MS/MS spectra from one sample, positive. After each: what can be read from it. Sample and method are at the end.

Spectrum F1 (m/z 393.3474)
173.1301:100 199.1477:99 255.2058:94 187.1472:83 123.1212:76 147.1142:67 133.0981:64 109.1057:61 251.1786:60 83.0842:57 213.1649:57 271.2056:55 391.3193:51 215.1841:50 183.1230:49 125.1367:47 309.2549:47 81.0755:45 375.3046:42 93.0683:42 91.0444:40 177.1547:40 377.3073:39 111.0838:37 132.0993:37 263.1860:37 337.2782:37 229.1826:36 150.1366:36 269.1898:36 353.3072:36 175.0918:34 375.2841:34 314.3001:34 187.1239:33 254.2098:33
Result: Best ion formula, uncertain: C29H45+. This scan alone may not settle the call. Much of the strong signal is not assigned to this ion. It comes off at 485 s.

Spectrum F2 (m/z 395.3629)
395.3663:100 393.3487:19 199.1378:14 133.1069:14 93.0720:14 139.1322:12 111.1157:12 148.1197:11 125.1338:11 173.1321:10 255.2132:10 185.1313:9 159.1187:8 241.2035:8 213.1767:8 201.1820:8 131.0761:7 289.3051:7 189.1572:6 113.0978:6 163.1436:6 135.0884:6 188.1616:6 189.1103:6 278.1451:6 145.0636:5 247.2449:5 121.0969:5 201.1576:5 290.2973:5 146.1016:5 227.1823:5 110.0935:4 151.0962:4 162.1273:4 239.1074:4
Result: Fragments with one fitting formula: 125.1338 C9H17+, 113.0978 C7H13O+, 111.1157 C8H15+. It comes off at 486 s.

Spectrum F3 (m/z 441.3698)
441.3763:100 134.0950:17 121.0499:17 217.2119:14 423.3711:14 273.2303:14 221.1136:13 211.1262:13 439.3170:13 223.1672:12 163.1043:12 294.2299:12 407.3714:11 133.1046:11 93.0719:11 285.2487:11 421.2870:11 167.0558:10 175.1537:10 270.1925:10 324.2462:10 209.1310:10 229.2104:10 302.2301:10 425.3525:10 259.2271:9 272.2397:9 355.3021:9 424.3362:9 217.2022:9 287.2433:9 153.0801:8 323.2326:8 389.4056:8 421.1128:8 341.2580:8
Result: Best ion formula, uncertain: C30H49O2+. This scan alone may not settle the call. Much of the strong signal is not assigned to this ion. It comes off at 492 s.

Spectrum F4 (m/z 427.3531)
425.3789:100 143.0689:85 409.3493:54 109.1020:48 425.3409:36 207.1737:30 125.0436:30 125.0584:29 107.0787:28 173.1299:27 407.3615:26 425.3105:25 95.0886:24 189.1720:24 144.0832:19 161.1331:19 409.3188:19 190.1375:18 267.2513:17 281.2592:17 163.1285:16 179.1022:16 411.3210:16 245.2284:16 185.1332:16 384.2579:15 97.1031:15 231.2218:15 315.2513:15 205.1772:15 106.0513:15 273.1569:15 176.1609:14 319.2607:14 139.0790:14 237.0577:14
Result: Best ion formula, uncertain: C29H47O2+. This scan alone may not settle the call. It comes off at 494 s.

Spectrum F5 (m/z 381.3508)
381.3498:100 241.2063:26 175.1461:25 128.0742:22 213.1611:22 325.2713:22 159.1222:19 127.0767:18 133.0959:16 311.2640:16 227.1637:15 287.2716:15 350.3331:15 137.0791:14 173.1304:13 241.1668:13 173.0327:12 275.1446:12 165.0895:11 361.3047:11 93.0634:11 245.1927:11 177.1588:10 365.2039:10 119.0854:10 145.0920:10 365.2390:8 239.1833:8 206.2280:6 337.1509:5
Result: Best ion formula, uncertain: C28H45+. This scan alone may not settle the call. Much of the strong signal is not assigned to this ion. It comes off at 494 s.

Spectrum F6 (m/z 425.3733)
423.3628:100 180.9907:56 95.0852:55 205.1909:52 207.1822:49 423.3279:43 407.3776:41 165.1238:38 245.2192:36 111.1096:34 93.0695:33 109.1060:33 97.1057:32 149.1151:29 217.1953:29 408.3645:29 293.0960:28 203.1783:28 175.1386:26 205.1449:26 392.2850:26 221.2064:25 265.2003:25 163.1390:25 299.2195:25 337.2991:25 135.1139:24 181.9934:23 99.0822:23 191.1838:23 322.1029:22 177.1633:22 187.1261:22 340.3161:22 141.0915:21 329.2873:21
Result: Fragments with one fitting formula: 99.0822 C6H11O+. It comes off at 500 s.

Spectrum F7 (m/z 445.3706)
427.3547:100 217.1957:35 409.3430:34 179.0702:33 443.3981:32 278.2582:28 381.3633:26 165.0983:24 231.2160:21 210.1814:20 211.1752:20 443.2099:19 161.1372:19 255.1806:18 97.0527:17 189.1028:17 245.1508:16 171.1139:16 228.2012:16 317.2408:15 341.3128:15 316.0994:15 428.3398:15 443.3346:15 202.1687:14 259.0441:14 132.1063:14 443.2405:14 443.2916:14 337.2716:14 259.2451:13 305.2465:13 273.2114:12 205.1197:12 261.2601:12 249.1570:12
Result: Best ion formula, uncertain: C29H49O3+. This scan alone may not settle the call. It comes off at 500 s.

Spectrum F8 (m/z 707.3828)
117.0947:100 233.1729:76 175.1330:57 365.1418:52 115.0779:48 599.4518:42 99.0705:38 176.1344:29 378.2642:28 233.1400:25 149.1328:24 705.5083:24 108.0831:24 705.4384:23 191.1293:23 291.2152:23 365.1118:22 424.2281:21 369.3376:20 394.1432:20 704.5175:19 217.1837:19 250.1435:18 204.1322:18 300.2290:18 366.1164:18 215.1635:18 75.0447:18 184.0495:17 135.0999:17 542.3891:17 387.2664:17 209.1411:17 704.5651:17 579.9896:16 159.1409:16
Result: Fragments with one fitting formula: 135.0999 C6H15O3+, 75.0447 C3H7O2+. It comes off at 502 s.

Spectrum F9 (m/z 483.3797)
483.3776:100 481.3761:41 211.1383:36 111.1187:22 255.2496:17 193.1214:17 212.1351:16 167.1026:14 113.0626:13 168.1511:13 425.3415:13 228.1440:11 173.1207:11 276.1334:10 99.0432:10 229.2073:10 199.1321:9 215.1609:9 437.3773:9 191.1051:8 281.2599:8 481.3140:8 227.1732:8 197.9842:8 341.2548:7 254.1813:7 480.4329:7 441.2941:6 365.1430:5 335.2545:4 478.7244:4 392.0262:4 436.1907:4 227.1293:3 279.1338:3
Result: Best ion formula, uncertain: C30H52NaO3+. This ion alone may not settle the call. Much of the strong signal is not assigned to this ion. It comes off at 503 s.

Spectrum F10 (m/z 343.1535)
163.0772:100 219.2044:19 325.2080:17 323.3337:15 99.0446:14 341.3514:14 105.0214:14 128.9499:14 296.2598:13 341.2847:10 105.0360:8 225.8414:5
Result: Likely Di(propylene glycol) dibenzoate, CC(COCC(C)OC(=O)c1ccccc1)OC(=O)c1ccccc1 (C20H22O5, [M+H]+). It comes off at 508 s.
Peak formulas, by exact mass: 163.0772 = C10H11O2+ from *CC(C)OC(=O)c1ccccc1 | 99.0446 = C5H7O2+
Structure candidates for C20H22O5 [M+H]+, most likely first: Di(propylene glycol) dibenzoate, CC(COCC(C)OC(=O)c1ccccc1)OC(=O)c1ccccc1 (0.81) | none of these (0.19)

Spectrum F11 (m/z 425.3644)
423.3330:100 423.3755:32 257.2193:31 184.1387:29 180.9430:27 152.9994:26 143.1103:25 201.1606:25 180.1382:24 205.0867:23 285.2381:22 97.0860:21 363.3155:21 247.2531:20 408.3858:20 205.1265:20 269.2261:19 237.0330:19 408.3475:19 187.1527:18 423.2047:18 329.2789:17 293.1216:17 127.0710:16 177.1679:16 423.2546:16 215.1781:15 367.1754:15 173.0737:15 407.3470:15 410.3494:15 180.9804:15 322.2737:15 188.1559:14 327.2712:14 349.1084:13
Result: Best ion formula, uncertain: C26H49O4+. This scan alone may not settle the call. Much of the strong signal is not assigned to this ion. It comes off at 512 s.

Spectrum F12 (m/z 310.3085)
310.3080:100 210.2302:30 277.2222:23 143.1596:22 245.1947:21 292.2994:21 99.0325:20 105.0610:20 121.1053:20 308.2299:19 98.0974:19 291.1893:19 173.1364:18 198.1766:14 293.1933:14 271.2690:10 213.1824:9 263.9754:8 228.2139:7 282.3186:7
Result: Precursor loses H2O to 292.2994. Fragments with one fitting formula: 98.0974 C6H12N+. It comes off at 514 s.

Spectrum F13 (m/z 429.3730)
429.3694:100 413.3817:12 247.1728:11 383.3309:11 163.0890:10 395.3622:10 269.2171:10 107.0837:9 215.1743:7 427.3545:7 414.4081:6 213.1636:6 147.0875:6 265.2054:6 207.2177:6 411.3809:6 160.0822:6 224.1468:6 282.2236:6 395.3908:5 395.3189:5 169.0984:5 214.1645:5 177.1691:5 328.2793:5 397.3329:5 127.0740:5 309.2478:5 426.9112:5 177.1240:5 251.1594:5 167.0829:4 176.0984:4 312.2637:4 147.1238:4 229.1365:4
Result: Best ion formula, uncertain: C29H49O2+. This scan alone may not settle the call. It comes off at 520 s.

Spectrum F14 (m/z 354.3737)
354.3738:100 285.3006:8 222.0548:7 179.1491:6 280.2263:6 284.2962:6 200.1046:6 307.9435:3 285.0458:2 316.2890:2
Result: Best ion formula, uncertain: C23H48NO+. This scan alone may not settle the call. It comes off at 524 s.

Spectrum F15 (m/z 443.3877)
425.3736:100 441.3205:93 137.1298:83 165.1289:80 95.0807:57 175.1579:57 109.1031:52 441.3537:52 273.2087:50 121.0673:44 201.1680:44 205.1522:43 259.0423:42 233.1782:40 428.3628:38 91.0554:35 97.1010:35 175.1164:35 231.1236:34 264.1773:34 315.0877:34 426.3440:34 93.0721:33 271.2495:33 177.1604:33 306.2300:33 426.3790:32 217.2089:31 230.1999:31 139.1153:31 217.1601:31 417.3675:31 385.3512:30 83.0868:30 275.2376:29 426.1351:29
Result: Best ion formula, uncertain: C30H51O2+. Much of the strong signal is not assigned to this ion. It comes off at 524 s.

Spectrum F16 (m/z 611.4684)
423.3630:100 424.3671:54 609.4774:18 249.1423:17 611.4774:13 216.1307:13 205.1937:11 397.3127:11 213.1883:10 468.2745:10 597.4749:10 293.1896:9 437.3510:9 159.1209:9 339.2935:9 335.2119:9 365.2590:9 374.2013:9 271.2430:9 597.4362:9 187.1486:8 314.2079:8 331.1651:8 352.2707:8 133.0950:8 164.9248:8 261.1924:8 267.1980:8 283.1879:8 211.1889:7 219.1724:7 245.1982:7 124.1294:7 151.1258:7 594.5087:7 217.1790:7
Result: Likely formula C39H62O5 ([M+H]+, ion C39H63O5+). This scan alone may not settle the call. It comes off at 526 s.
Peak formulas, by exact mass: 423.3630 = C30H47O+ | 397.3127 = C27H41O2+ | 293.1896 = C21H25O+ | 283.1879 = C16H27O4+ | 271.2430 = C20H31+ | 267.1980 = C16H27O3+ | 219.1724 = C15H23O+ | 217.1790 = C12H25O3+ | 205.1937 = C15H25+ | 187.1486 = C14H19+

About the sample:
Species: Homo sapiens
Mass spectrometer: maXis
Preparation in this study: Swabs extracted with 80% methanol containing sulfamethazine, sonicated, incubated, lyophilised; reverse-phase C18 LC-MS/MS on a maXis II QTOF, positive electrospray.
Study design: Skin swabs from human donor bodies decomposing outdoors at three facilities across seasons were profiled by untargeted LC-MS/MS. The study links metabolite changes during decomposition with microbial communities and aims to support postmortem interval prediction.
Sample metadata: method: reverse phase C18, positive ESI, maXis II; treatment: decomposition of donor body outdoors; extract: 80% methanol; material: skin swab; clinical group: deceased
Dataset: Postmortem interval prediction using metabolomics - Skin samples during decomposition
